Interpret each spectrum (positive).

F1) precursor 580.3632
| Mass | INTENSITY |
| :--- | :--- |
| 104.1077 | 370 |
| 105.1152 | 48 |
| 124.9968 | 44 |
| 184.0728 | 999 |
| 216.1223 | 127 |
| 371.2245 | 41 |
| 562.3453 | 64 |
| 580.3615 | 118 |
Fragments: 216.1223 C10H18NO4+, 104.1077 C5H14NO+. Likely formula C28H54NO9P ([M+H]+, ion C28H55NO9P+). Class: Glycerophospholipids. (p = 0.86). It comes off at 5.2 min.

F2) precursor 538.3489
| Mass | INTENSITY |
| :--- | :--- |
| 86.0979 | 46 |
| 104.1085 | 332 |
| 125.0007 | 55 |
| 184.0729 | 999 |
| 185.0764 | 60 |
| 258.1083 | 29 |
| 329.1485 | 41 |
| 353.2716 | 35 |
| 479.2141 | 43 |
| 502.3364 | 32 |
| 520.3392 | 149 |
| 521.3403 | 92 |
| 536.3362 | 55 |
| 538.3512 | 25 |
Mass differences fit H2O to 520.3392. Assigned ions: 520.3392 C26H51NO7P+, 125.0007 C2H6O4P+. Likely the lipid LPC 18:1;O (C26H52NO8P, [M+H]+). (p = 0.89). It comes off at 5.5 min.

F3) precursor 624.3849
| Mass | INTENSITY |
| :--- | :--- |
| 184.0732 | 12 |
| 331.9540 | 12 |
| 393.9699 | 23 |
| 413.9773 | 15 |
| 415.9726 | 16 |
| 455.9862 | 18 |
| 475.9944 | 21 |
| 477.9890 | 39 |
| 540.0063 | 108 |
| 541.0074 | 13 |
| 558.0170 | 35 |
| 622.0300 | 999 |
Ion formula probably C30H59NO10P+. A better scan would help confirm this. Much of the strong signal is not assigned to this ion. It comes off at 7.3 min.

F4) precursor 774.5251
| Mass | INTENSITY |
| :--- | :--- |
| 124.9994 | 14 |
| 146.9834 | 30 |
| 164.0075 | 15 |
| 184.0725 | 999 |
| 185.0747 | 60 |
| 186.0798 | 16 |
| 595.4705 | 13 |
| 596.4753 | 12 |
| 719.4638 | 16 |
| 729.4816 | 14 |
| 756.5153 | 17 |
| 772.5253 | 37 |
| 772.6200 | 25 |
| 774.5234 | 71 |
Tentatively the lipid PS 35:2 (C41H76NO10P, [M+H]+). (p = 0.58). It comes off at 8.2 min.

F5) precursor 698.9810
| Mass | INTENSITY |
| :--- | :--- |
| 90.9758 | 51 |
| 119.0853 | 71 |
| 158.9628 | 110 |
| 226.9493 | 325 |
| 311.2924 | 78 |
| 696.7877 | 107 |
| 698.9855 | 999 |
Likely inorganic or metal-containing ion. (p = 0.65). It comes off at 10.3 min.

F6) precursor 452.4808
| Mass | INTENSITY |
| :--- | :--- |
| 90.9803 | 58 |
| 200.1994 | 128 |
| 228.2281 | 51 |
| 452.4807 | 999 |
Ion formula probably C30H62NO+. A better scan would help confirm this. It comes off at 11.7 min.

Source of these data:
Organism or sample type: Mus musculus
Mass spectrometer: impact
Preparation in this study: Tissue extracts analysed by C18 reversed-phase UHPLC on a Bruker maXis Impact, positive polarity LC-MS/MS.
Treatment: Candida colonization
Method: C18 RP-UHPLC positive maXis Impact
Material: uterus
Tags: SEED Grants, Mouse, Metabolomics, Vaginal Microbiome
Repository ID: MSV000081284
